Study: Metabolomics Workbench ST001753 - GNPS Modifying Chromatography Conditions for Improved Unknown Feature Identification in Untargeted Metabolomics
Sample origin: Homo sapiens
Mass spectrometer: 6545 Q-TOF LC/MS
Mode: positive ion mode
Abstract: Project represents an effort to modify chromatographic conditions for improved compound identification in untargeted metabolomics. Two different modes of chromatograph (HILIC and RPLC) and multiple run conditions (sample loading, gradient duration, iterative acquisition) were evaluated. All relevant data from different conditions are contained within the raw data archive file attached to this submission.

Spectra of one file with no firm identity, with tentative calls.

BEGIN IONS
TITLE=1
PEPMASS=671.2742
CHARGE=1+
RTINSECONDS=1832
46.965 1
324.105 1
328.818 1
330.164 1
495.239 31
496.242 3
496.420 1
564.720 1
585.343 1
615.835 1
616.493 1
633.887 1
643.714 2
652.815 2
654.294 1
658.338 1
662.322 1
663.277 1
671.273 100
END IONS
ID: Ion formula probably C26H48NaO18+. Another ion of the same compound would help confirm this.
Assigned peaks: m/z 671.273 precursor; m/z 495.239 C20H40NaO12+ loss of C6H8O6

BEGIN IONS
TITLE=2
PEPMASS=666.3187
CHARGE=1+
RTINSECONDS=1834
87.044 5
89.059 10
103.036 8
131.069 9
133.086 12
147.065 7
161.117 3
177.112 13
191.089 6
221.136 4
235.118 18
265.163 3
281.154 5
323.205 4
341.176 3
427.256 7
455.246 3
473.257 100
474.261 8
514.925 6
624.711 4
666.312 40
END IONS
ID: Ion C26H52NO18+, likely [M+NH4]+ of C26H48O18; structure open. Likely class: Organooxygen compounds.
Structure candidates for C26H48O18 [M+NH4]+, most likely first: O=C(COCCOCCOCCOCCOCCOCCOCCOCCOCCO)OC1OC(C(=O)O)C(O)C(O)C1O (in silico) (0.16); not listed (0.84)
Assigned peaks: m/z 666.312 precursor; m/z 473.257 C20H41O12+ loss of C6H11NO6; m/z 323.205 C15H31O7+; m/z 281.154 C19H21O2+; m/z 235.118 C10H19O6+; m/z 177.112 C8H17O4+; m/z 147.065 C6H11O4+; m/z 133.086 C6H13O3+; m/z 89.059 C4H9O2+; m/z 87.044 C4H7O2+

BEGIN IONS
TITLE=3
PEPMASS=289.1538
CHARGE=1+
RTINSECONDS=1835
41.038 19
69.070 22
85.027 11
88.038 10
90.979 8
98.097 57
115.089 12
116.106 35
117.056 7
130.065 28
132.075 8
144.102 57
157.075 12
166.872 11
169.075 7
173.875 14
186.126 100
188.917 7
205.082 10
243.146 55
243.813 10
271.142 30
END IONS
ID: Ion C16H21N2O3+, likely [M+H]+ of C16H20N2O3; structure open.
Structure candidates for C16H20N2O3 [M+H]+, most likely first: CCC(C)C(NCC(=O)c1c[nH]c2ccccc12)C(=O)O (in silico) (0.15); not listed (0.85)
Assigned peaks: m/z 271.142 C16H19N2O2+ loss of H2O; m/z 169.075 C11H9N2+ loss of C5H12O3; m/z 157.075 C10H9N2+ loss of C6H12O3; m/z 144.102 C7H14NO2+ loss of C9H7NO; m/z 130.065 C9H8N+ loss of C7H13NO3; m/z 116.106 C6H14NO+ loss of C10H7NO2; m/z 98.097 C6H12N+ loss of C10H9NO3; m/z 88.038 C3H6NO2+; m/z 69.070 C5H9+; m/z 41.038 C3H5+

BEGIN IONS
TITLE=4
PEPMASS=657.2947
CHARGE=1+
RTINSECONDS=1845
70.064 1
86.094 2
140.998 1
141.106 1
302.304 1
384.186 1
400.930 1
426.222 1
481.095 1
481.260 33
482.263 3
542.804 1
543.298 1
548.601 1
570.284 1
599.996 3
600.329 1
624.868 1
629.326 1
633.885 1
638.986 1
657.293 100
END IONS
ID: Ion C26H50NaO17+, likely [M+Na]+ of C26H50O17; structure open. Another ion of the same compound would help confirm this.
Assigned peaks: m/z 657.293 precursor; m/z 481.260 C20H42NaO11+ loss of C6H8O6

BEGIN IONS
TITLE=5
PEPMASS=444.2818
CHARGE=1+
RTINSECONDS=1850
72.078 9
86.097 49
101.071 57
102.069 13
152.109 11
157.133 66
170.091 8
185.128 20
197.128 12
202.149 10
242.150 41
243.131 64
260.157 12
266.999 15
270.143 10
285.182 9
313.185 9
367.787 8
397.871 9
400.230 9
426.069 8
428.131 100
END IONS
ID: Ion formula probably C20H38N5O6+.
Assigned peaks: m/z 313.185 C14H25N4O4+ loss of C6H13NO2; m/z 270.143 C12H20N3O4+ loss of C8H18N2O2; m/z 243.131 C9H17N5O3+•; m/z 242.150 C11H20N3O3+; m/z 197.128 C10H17N2O2+; m/z 185.128 C9H17N2O2+; m/z 170.091 C7H12N3O2+; m/z 157.133 C8H17N2O+; m/z 101.071 C4H9N2O+; m/z 86.097 C5H12N+

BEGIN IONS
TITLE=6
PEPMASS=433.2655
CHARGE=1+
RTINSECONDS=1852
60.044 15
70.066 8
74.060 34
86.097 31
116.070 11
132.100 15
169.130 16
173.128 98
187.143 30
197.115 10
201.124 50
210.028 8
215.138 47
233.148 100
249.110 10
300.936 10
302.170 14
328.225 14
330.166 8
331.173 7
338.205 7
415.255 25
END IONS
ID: Ion C19H37N4O7+, likely [M+H]+ of C19H36N4O7; structure open.
Assigned peaks: m/z 415.255 C19H35N4O6+ loss of H2O; m/z 338.205 C17H28N3O4+ loss of C2H9NO3; m/z 331.173 C16H27O7+ loss of C3H10N4; m/z 302.170 C13H24N3O5+ loss of C6H13NO2; m/z 233.148 C10H21N2O4+; m/z 215.138 C10H19N2O3+; m/z 197.115 C9H15N3O2+•; m/z 173.128 C8H17N2O2+; m/z 116.070 C5H10NO2+; m/z 86.097 C5H12N+; m/z 74.060 C3H8NO+; m/z 60.044 C2H6NO+

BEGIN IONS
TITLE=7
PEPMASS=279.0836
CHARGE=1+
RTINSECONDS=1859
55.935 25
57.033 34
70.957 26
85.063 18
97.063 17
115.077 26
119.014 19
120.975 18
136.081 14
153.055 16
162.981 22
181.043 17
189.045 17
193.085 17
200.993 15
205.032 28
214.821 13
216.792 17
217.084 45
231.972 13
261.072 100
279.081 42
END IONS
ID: Ion formula probably C12H16NaO6+.

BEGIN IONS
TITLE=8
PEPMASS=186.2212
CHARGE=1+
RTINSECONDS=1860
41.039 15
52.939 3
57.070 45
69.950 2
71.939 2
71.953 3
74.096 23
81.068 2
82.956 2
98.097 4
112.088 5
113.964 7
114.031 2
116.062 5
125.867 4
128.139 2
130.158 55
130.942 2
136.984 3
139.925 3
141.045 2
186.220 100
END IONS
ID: Ion formula probably C12H28N+. This spectrum alone may not be enough to confirm it.
Assigned peaks: m/z 186.220 precursor; m/z 130.158 C8H20N+ loss of C4H8; m/z 74.096 C4H12N+ loss of C8H16; m/z 57.070 C4H9+ loss of C8H19N; m/z 41.039 C3H5+ loss of C9H23N

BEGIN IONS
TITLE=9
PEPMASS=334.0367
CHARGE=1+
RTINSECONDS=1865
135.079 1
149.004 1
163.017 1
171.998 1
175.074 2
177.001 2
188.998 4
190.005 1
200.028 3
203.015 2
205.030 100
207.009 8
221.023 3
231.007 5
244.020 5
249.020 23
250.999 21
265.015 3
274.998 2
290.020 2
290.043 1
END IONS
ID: Likely iron adduct ion: FeC14H16NO5+.

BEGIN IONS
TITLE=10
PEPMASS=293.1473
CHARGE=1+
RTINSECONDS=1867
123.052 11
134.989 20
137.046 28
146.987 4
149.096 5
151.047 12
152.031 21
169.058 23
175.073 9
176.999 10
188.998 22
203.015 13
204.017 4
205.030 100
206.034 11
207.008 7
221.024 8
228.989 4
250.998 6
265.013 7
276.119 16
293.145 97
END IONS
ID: Ion C13H22N2NaO4+, likely [M+Na]+ of C13H22N2O4; structure open.

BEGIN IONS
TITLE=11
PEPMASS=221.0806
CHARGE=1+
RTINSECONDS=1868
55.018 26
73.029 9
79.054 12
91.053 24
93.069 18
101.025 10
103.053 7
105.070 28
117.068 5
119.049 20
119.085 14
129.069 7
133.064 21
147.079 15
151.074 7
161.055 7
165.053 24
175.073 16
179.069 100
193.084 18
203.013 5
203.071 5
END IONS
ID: Ion formula C12H13O4+; adduct and structure open.

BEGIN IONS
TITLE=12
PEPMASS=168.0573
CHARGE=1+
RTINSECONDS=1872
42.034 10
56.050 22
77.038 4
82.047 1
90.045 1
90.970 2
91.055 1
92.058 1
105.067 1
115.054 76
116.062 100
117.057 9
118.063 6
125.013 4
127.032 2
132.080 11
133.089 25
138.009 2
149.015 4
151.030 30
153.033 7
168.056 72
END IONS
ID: Ion C9H11ClN+, likely [M+H]+ of C9H10ClN; structure open.
Assigned peaks: m/z 168.056 precursor; m/z 151.030 C9H8Cl+ loss of NH3; m/z 132.080 C9H10N+ loss of HCl; m/z 116.062 C9H8+•; m/z 77.038 C6H5+ loss of C3H6ClN; m/z 56.050 C3H6N+ loss of C6H5Cl; m/z 42.034 C2H4N+ loss of C7H7Cl

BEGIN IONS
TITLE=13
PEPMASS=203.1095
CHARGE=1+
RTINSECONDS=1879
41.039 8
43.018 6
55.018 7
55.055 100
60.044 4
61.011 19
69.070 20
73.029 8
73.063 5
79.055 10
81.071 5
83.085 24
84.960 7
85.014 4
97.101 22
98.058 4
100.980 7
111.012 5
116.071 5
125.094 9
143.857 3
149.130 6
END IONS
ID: Ion formula probably C10H19O2S+. This spectrum alone may not be enough to confirm it.
Assigned peaks: m/z 97.101 C7H13+ loss of C3H6O2S; m/z 83.085 C6H11+ loss of C4H8O2S; m/z 79.055 C6H7+ loss of C4H12O2S; m/z 73.029 C3H5O2+ loss of C7H14S; m/z 69.070 C5H9+ loss of C5H10O2S; m/z 61.011 C2H5S+ loss of C8H14O2; m/z 55.055 C4H7+ loss of C6H12O2S; m/z 55.018 C3H3O+ loss of C7H16OS; m/z 43.018 C2H3O+ loss of C8H16OS

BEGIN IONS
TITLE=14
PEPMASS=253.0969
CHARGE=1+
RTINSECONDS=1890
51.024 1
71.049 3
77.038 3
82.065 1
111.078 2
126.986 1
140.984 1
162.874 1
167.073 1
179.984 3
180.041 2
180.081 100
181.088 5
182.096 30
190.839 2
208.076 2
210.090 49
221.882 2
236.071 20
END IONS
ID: Tentatively Oxcarbazepine, NC(=O)N1c2ccccc2CC(=O)c2ccccc21 (C15H12N2O2, [M+H]+). Likely class: Benzazepines.
Structure candidates for C15H12N2O2 [M+H]+, most likely first: Oxcarbazepine, NC(=O)N1c2ccccc2CC(=O)c2ccccc21 (0.60); Carbamazepine-10,11-epoxide, NC(=O)N1c2ccccc2C2OC2c2ccccc21 (0.19); not listed (0.21)
Assigned peaks: m/z 236.071 C15H10NO2+ loss of NH3; m/z 210.090 C14H12NO+ loss of HNCO; m/z 182.096 C13H12N+ loss of C2HNO2; m/z 180.081 C13H10N+ loss of C2H3NO2

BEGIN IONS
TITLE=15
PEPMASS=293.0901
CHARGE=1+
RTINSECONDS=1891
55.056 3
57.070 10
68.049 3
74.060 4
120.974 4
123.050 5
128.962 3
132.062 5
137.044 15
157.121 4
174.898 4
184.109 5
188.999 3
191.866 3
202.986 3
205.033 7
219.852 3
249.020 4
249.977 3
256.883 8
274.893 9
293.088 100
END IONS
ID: Low-mass fragments fit 74.060 C3H8NO+, 68.049 C4H6N+, 57.070 C4H9+. No formula scored well. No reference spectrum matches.
